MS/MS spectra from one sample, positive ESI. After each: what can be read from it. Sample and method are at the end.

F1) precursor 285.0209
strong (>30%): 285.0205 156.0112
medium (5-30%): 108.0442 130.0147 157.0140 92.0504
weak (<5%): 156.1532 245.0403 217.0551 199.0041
Likely Sulfachloropyridazine, Nc1ccc(S(=O)(=O)Nc2ccc(Cl)nn2)cc1 (C10H9ClN4O2S, [M+H]+). Class: Benzene and substituted derivatives. Elutes at 2.2 min.
Assigned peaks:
92.0504 C6H6N+
108.0442 C6H6NO+
130.0147 C4H5ClN3+
156.0112 C6H6NO2S+
217.0551 C10H9N4S+
285.0205 precursor
Candidates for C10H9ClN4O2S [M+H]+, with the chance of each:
Sulfachloropyridazine, Nc1ccc(S(=O)(=O)Nc2ccc(Cl)nn2)cc1, p=76%
Sulfaclozine, Nc1ccc(S(=O)(=O)Nc2cncc(Cl)n2)cc1, p=11%
none of these, p=13%

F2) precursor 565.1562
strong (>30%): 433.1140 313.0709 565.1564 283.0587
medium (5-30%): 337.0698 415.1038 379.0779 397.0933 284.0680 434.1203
[M+H]+ of C26H28O14; a weak lead is O=c1cc(-c2ccc(O)cc2)oc2c(C3OC(CO)C(O)C(O)C3OC3OC(CO)C(O)C3O)c(O)cc(O)c12 or something close to it. Class: Flavonoids. Elutes at 2.2 min.
Assigned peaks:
283.0587 C16H11O5+
313.0709 C17H13O6+
337.0698 C19H13O6+
433.1140 C21H21O10+
565.1564 precursor
Candidates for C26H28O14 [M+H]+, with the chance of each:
Isovitexin 2''-O-arabinoside, O=c1cc(-c2ccc(O)cc2)oc2cc(O)c(C3OC(CO)C(O)C(O)C3OC3OCC(O)C(O)C3O)c(O)c12, p=10%
O=c1cc(-c2ccc(O)cc2)oc2c(C3OC(CO)C(O)C(O)C3OC3OCC(O)C(O)C3O)c(O)cc(O)c12, p=6%
O=c1cc(-c2ccc(O)cc2)oc2c(C3OC(CO)C(O)C(O)C3OC3OC(CO)C(O)C3O)c(O)cc(O)c12, p=4%
none of these, p=80%

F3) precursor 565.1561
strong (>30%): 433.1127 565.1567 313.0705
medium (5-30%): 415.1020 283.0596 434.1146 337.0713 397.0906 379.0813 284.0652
[M+H]+ of C26H28O14; a weak lead is O=c1cc(-c2ccc(O)cc2)oc2c(C3OC(CO)C(O)C(O)C3OC3OC(CO)C(O)C3O)c(O)cc(O)c12 or something close to it. Elutes at 2.2 min.
Assigned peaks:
283.0596 C16H11O5+
313.0705 C17H13O6+
337.0713 C19H13O6+
397.0906 C21H17O8+
415.1020 C21H19O9+
433.1127 C21H21O10+
565.1567 precursor
Candidates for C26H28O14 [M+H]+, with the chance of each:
Isovitexin 2''-O-arabinoside, O=c1cc(-c2ccc(O)cc2)oc2cc(O)c(C3OC(CO)C(O)C(O)C3OC3OCC(O)C(O)C3O)c(O)c12, p=10%
O=c1cc(-c2ccc(O)cc2)oc2c(C3OC(CO)C(O)C(O)C3OC3OCC(O)C(O)C3O)c(O)cc(O)c12, p=6%
O=c1cc(-c2ccc(O)cc2)oc2c(C3OC(CO)C(O)C(O)C3OC3OC(CO)C(O)C3O)c(O)cc(O)c12, p=4%
none of these, p=80%

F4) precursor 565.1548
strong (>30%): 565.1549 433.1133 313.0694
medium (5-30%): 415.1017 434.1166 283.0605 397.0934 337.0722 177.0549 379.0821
[M+H]+ of C26H28O14; a weak lead is O=c1cc(-c2ccc(O)cc2)oc2c(C3OC(CO)C(O)C(O)C3OC3OC(CO)C(O)C3O)c(O)cc(O)c12 or something close to it. Class: Flavonoids. Elutes at 2.3 min.
Assigned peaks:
177.0549 C10H9O3+
283.0605 C16H11O5+
313.0694 C17H13O6+
379.0821 C14H19O12+
415.1017 C21H19O9+
433.1133 C21H21O10+
565.1549 precursor
Candidates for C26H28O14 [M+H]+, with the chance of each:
Isovitexin 2''-O-arabinoside, O=c1cc(-c2ccc(O)cc2)oc2cc(O)c(C3OC(CO)C(O)C(O)C3OC3OCC(O)C(O)C3O)c(O)c12, p=10%
O=c1cc(-c2ccc(O)cc2)oc2c(C3OC(CO)C(O)C(O)C3OC3OCC(O)C(O)C3O)c(O)cc(O)c12, p=6%
O=c1cc(-c2ccc(O)cc2)oc2c(C3OC(CO)C(O)C(O)C3OC3OC(CO)C(O)C3O)c(O)cc(O)c12, p=4%
none of these, p=80%

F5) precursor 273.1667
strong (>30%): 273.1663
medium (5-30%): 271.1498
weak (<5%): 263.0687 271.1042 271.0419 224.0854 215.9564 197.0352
Best ion formula, uncertain: C12H26NaO5+. Another ion of the same compound would help confirm this. Elutes at 2.3 min.

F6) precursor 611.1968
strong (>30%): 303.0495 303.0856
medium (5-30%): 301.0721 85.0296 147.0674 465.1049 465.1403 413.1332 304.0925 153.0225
[M+H]+ of C28H34O15; probably Hesperidin, COc1ccc(C2CC(=O)c3c(O)cc(OC4OC(COC5OC(C)C(O)C(O)C5O)C(O)C(O)C4O)cc3O2)cc1O or a near isomer. Elutes at 2.3 min.
Assigned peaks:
85.0296 C4H5O2+
301.0721 C16H13O6+
303.0495 C15H11O7+
303.0856 C16H15O6+
413.1332 C26H21O5+
465.1049 C21H21O12+
465.1403 C22H25O11+
Candidates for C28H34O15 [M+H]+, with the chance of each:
Hesperidin, COc1ccc(C2CC(=O)c3c(O)cc(OC4OC(COC5OC(C)C(O)C(O)C5O)C(O)C(O)C4O)cc3O2)cc1O, p=44%
Neohesperidin, COc1ccc(C2CC(=O)c3c(O)cc(OC4OC(CO)C(O)C(O)C4OC4OC(C)C(O)C(O)C4O)cc3O2)cc1O, p=5%
none of these, p=51%

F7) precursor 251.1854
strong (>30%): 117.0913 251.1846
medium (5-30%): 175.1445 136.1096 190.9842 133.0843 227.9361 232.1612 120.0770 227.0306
C12H27O5+; most likely C12H26O5 as [M+H]+. No structure assigned. This scan alone may not settle the call. Elutes at 2.3 min.
Assigned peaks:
117.0913 C6H13O2+
133.0843 C6H13O3+
251.1846 precursor
Candidates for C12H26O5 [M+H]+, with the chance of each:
Tetrapropylene glycol, CC(O)COC(C)COC(C)COC(C)CO, p=13%
CC(O)COC(C)COCC(C)OCC(C)O, p=3%
none of these, p=84%

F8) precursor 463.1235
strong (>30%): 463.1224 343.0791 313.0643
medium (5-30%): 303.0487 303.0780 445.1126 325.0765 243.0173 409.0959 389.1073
The ion is C22H23O11+. This scan alone may not settle the call. Elutes at 2.3 min.

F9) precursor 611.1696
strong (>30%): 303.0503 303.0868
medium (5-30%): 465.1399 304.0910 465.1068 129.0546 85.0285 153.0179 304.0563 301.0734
Neutral losses: C6H10O4 to 465.1068. Elutes at 2.3 min.

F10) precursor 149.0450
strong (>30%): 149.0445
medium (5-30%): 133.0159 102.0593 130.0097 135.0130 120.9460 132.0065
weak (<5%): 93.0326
Best ion formula, uncertain: C5H9O5+. This scan alone may not settle the call. Elutes at 2.3 min.

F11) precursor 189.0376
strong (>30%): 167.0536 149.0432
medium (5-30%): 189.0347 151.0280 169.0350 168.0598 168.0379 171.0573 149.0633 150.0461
Likely siloxane background ion. Elutes at 2.3 min.

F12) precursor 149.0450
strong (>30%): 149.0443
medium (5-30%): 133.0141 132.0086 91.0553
Best ion formula, uncertain: C5H9O5+. This scan alone may not settle the call. Elutes at 2.4 min.
Assigned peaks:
133.0141 C4H5O5+
149.0443 precursor
Candidates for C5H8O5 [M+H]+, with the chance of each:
Ribono-1,4-lactone, O=C1OC(CO)C(O)C1O, p=13%
none of these, p=87%

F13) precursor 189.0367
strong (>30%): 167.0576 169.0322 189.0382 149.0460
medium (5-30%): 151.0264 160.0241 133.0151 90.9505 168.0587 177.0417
Likely siloxane background ion. Elutes at 2.4 min.

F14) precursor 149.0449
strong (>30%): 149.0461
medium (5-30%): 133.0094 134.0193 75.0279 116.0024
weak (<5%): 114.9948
Best ion formula, uncertain: C6H13S2+. Elutes at 2.4 min.

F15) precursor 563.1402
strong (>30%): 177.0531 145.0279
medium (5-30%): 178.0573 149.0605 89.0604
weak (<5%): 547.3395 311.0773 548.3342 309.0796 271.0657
Best ion formula, uncertain: C26H27O14+. Elutes at 2.4 min.
Assigned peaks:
89.0604 C4H9O2+
145.0279 C9H5O2+
149.0605 C9H9O2+
177.0531 C10H9O3+
Candidates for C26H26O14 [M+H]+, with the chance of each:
COc1cc(C=CC(=O)OC(C(=O)O)C(O)C(OC(=O)C=Cc2ccc(O)c(OC)c2)C(O)C(=O)O)ccc1O, p=26%
COc1cc(C=CC(=O)OC(C(=O)O)C(O)C(O)C(OC(=O)C=Cc2ccc(O)c(OC)c2)C(=O)O)ccc1O (in silico), p=9%
none of these, p=65%

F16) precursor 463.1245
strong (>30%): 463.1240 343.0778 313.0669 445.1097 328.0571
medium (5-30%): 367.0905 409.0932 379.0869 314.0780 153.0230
Best ion formula, uncertain: C22H23O11+. Class: Flavonoids. Possibly formed in the source. Elutes at 2.4 min.
Assigned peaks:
313.0669 C17H13O6+
343.0778 C18H15O7+
409.0932 C22H17O8+
445.1097 C22H21O10+
463.1240 precursor

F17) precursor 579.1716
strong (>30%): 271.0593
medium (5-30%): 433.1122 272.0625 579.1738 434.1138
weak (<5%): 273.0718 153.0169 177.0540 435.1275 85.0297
[M+H]+ of C27H30O14; a weak lead is Isorhoifolin, CC1OC(OCC2OC(Oc3cc(O)c4c(=O)cc(-c5ccc(O)cc5)oc4c3)C(O)C(O)C2O)C(O)C(O)C1O or something close to it. Elutes at 2.4 min.
Assigned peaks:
153.0169 C7H5O4+
271.0593 C15H11O5+
433.1122 C21H21O10+
579.1738 precursor
Candidates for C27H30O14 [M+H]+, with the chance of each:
Isorhoifolin, CC1OC(OCC2OC(Oc3cc(O)c4c(=O)cc(-c5ccc(O)cc5)oc4c3)C(O)C(O)C2O)C(O)C(O)C1O, p=67%
none of these, p=33%

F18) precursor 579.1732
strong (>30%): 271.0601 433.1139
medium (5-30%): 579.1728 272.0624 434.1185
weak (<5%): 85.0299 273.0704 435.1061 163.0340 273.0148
[M+H]+ of C27H30O14; a weak lead is Isorhoifolin, CC1OC(OCC2OC(Oc3cc(O)c4c(=O)cc(-c5ccc(O)cc5)oc4c3)C(O)C(O)C2O)C(O)C(O)C1O or something close to it. Elutes at 2.4 min.
Assigned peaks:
271.0601 C15H11O5+
433.1139 C21H21O10+
579.1728 precursor
Candidates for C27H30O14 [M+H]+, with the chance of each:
Isorhoifolin, CC1OC(OCC2OC(Oc3cc(O)c4c(=O)cc(-c5ccc(O)cc5)oc4c3)C(O)C(O)C2O)C(O)C(O)C1O, p=68%
none of these, p=32%

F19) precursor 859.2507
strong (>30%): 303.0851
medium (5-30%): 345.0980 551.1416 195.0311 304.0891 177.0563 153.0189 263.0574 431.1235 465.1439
C37H47O23+; most likely C37H46O23 as [M+H]+. No structure assigned. Elutes at 2.4 min.
Assigned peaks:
153.0189 C7H5O4+
263.0574 C6H15O11+
303.0851 C16H15O6+
345.0980 C18H17O7+
431.1235 C29H19O4+

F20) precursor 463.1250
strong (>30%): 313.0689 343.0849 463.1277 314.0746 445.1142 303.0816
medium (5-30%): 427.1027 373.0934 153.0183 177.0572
Tentative formulas, best first: C21H24N2O8P+ 0.35. Neutral losses: H2O to 445.1142, 2 H2O to 427.1027. Elutes at 2.4 min.

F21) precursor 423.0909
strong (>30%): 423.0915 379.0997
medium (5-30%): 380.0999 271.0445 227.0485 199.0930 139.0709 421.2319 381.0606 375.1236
Best ion formula, uncertain: C17H20NaO11+. This scan alone may not settle the call. Elutes at 2.5 min.
Assigned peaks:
139.0709 C6H12NaO2+
271.0445 C11H11O8+
379.0997 C16H20NaO9+
423.0915 precursor

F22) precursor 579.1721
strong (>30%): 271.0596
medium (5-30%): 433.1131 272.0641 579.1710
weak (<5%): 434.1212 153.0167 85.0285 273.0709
[M+H]+ of C27H30O14; a weak lead is Isorhoifolin, CC1OC(OCC2OC(Oc3cc(O)c4c(=O)cc(-c5ccc(O)cc5)oc4c3)C(O)C(O)C2O)C(O)C(O)C1O or something close to it. Elutes at 2.5 min.
Assigned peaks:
271.0596 C15H11O5+
433.1131 C21H21O10+
579.1710 precursor
Candidates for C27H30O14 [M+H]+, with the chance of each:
Isorhoifolin, CC1OC(OCC2OC(Oc3cc(O)c4c(=O)cc(-c5ccc(O)cc5)oc4c3)C(O)C(O)C2O)C(O)C(O)C1O, p=68%
none of these, p=32%

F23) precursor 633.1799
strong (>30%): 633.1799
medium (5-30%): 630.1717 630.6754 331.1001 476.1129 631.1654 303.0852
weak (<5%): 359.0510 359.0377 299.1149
Best ion formula, uncertain: C28H34NaO15+. This scan alone may not settle the call. Elutes at 2.5 min.

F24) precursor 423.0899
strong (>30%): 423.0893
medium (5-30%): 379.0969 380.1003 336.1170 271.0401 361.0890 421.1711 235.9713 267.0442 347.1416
C17H20NaO11+; most likely C17H20O11 as [M+Na]+. No structure assigned. This scan alone may not settle the call. Elutes at 2.5 min.
Assigned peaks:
267.0442 C10H12NaO7+
271.0401 C9H12NaO8+
361.0890 C16H18NaO8+
379.0969 C16H20NaO9+
423.0893 precursor

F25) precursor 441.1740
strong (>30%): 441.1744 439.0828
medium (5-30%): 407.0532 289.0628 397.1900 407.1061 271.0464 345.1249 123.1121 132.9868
Best ion formula, uncertain: C19H30NaO10+. This scan alone may not settle the call. Much of the strong signal is not assigned to this ion. Elutes at 2.5 min.

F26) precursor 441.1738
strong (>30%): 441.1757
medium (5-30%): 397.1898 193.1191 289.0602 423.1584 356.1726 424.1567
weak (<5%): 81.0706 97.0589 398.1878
Best ion formula, uncertain: C19H30NaO10+. This scan alone may not settle the call. Elutes at 2.6 min.

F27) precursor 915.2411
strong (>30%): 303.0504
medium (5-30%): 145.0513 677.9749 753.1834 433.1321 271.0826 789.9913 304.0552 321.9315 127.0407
C39H47O25+; most likely C39H50O27 as [M+H-2H2O]+. No structure assigned. Elutes at 2.6 min.
Assigned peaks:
271.0826 C12H15O7+
303.0504 C15H11O7+
433.1321 C18H25O12+
753.1834 C33H37O20+

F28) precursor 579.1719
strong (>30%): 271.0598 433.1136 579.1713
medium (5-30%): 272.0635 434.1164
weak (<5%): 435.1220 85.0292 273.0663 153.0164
[M+H]+ of C27H30O14; a weak lead is Isorhoifolin, CC1OC(OCC2OC(Oc3cc(O)c4c(=O)cc(-c5ccc(O)cc5)oc4c3)C(O)C(O)C2O)C(O)C(O)C1O or something close to it. Elutes at 2.6 min.
Assigned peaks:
271.0598 C15H11O5+
433.1136 C21H21O10+
579.1713 precursor
Candidates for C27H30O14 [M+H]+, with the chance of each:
Isorhoifolin, CC1OC(OCC2OC(Oc3cc(O)c4c(=O)cc(-c5ccc(O)cc5)oc4c3)C(O)C(O)C2O)C(O)C(O)C1O, p=68%
none of these, p=32%

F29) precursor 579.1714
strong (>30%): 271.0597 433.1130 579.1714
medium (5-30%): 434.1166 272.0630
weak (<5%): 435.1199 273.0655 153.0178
[M+H]+ of C27H30O14; a weak lead is Isorhoifolin, CC1OC(OCC2OC(Oc3cc(O)c4c(=O)cc(-c5ccc(O)cc5)oc4c3)C(O)C(O)C2O)C(O)C(O)C1O or something close to it. Elutes at 2.7 min.
Assigned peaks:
271.0597 C15H11O5+
433.1130 C21H21O10+
579.1714 precursor
Candidates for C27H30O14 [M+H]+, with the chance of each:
Isorhoifolin, CC1OC(OCC2OC(Oc3cc(O)c4c(=O)cc(-c5ccc(O)cc5)oc4c3)C(O)C(O)C2O)C(O)C(O)C1O, p=68%
none of these, p=32%

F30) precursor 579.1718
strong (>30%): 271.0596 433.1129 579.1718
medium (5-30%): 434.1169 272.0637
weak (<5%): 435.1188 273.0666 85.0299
[M+H]+ of C27H30O14; a weak lead is Isorhoifolin, CC1OC(OCC2OC(Oc3cc(O)c4c(=O)cc(-c5ccc(O)cc5)oc4c3)C(O)C(O)C2O)C(O)C(O)C1O or something close to it. Elutes at 2.7 min.
Assigned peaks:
271.0596 C15H11O5+
433.1129 C21H21O10+
579.1718 precursor
Candidates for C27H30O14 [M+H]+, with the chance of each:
Isorhoifolin, CC1OC(OCC2OC(Oc3cc(O)c4c(=O)cc(-c5ccc(O)cc5)oc4c3)C(O)C(O)C2O)C(O)C(O)C1O, p=68%
none of these, p=32%

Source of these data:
Organism or sample type: Citrus sinensis
MS platform: maXis 4G
Study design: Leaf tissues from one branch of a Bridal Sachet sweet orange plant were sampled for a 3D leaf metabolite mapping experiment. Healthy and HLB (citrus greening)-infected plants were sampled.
Material: leaf
Extract: ethanol (100%)
Project: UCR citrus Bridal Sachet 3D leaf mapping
